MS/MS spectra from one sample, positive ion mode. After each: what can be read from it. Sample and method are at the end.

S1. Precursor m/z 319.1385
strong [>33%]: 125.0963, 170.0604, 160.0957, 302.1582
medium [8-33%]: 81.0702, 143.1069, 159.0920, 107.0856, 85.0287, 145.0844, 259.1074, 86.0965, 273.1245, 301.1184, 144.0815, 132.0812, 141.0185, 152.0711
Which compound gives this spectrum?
Losses from the precursor: C6H8O6 to 143.1069. Low-mass fragments fit 159.0920 C10H11N2+, 152.0711 C8H10NO2+, 143.1069 C8H15O2+, 141.0185 C6H5O4+, 132.0812 C9H10N+, 125.0963 C8H13O+, 107.0856 C8H11+, 86.0965 C5H12N+, 85.0287 C4H5O2+, 81.0702 C6H9+. Eluted at 135 s.

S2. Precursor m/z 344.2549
strong [>33%]: 185.1652 [C10H21N2O+], 86.0967 [C5H12N+], 213.1602 [C11H21N2O2+]
medium [8-33%]: 231.1707 [C11H23N2O3+]
weak [<8%]: 133.0320, 132.1024
What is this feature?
[M+H]+ of C17H33N3O4; a weak lead is Val-Leu-Ile, CCC(C)C(NC(=O)C(CC(C)C)NC(=O)C(N)C(C)C)C(=O)O or something close to it. Class: Polypeptides. Eluted at 138 s.

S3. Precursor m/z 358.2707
strong [>33%]: 86.0967 [C5H12N+], 199.1808 [C11H23N2O+]
medium [8-33%]: 227.1758 [C12H23N2O2+], 245.1866 [C12H25N2O3+]
weak [<8%]: 269.1905
What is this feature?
Likely formula C18H35N3O4 ([M+H]+, ion C18H36N3O4+). Eluted at 141 s.
Structure candidates for C18H35N3O4 [M+H]+, most likely first: Leu-leu-leu, CC(C)CC(N)C(=O)NC(CC(C)C)C(=O)NC(CC(C)C)C(=O)O 0.15; Ile-Ile-Ile, CCC(C)C(N)C(=O)NC(C(=O)NC(C(=O)O)C(C)CC)C(C)CC 0.04; something else 0.81

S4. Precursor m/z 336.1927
strong [>33%]: 143.1182 [C7H15N2O+], 120.0810 [C8H10N+], 86.0968 [C5H12N+], 166.0866 [C9H12NO2+]
medium [8-33%]: 204.1248, 171.1130 [C8H15N2O2+], 177.1027 [C10H13N2O+], 136.0620
weak [<8%]: 116.0711 [C5H10NO2+], 148.0618, 219.0657 [C12H11O4+], 97.0651 [C6H9O+], 283.1190, 126.0220, 205.0972, 185.0805, 278.8237, 91.0548
Identity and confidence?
[M+H]+ of C17H25N3O4; a weak lead is Gly-Leu-Phe, CC(C)CC(NC(=O)CN)C(=O)NC(Cc1ccccc1)C(=O)O or something close to it. Eluted at 140 s.
Structure candidates for C17H25N3O4 [M+H]+, most likely first: Gly-Ile-Phe, CCC(C)C(NC(=O)CN)C(=O)NC(Cc1ccccc1)C(=O)O 0.22; Gly-Leu-Phe, CC(C)CC(NC(=O)CN)C(=O)NC(Cc1ccccc1)C(=O)O 0.19; something else 0.59

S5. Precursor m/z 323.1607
strong [>33%]: 182.0815 [C9H12NO3+], 164.0709 [C9H10NO2+]
medium [8-33%]: 124.0760 [C7H10NO+], 136.0761 [C8H10NO+]
weak [<8%]: 180.1108
Which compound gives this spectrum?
Ion formula probably C16H23N2O5+. Eluted at 138 s.

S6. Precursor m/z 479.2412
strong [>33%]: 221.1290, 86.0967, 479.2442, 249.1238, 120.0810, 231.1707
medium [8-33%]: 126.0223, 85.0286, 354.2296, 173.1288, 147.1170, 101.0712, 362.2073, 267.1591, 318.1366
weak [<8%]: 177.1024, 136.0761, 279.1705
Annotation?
Low-mass fragments fit 173.1288 C8H17N2O2+, 147.1170 C11H15+, 136.0761 C8H10NO+, 120.0810 C8H10N+, 101.0712 C4H9N2O+, 86.0967 C5H12N+, 85.0286 C4H5O2+. Eluted at 142 s.

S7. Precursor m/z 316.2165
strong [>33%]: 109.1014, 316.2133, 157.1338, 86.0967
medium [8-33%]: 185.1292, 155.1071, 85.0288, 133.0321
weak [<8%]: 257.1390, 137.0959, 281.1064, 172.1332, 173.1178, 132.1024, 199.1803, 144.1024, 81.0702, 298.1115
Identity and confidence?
Low-mass fragments fit 157.1338 C8H17N2O+, 109.1014 C8H13+, 86.0967 C5H12N+, 85.0288 C4H5O2+. Eluted at 134 s.

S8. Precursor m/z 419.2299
strong [>33%]: 159.0920 [C10H11N2+], 130.0654 [C9H8N+]
medium [8-33%]: 288.1348 [C15H18N3O3+], 271.1082 [C15H15N2O3+], 170.0603 [C11H8NO+], 132.0809 [C9H10N+], 260.1400 [C14H18N3O2+], 233.1501 [C10H21N2O4+], 170.0967 [C12H12N+], 242.1292 [C14H16N3O+], 215.1187 [C13H15N2O+], 402.2034 [C21H28N3O5+], 216.1136 [C12H14N3O+], 243.1344 [C11H19N2O4+], 197.1080 [C13H13N2+], 374.2085 [C20H28N3O4+]
weak [<8%]: 243.1147, 144.0809 [C10H10N+]
What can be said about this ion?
[M+H]+ of C21H30N4O5; a weak lead is CC(C)CC(NC(=O)C(NC(=O)C(N)Cc1c[nH]c2ccccc12)C(C)O)C(=O)O or something close to it. Eluted at 144 s.
Structure candidates for C21H30N4O5 [M+H]+, most likely first: CC(C)CC(NC(=O)C(NC(=O)C(N)Cc1c[nH]c2ccccc12)C(C)O)C(=O)O 0.36; CCC(C)C(NC(=O)C(NC(=O)C(N)Cc1c[nH]c2ccccc12)C(C)O)C(=O)O 0.07; something else 0.57

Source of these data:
Source: Mus musculus
MS platform: Q Exactive
This injection: material: feces
Data set: IHCair BSH mouse fecal QE
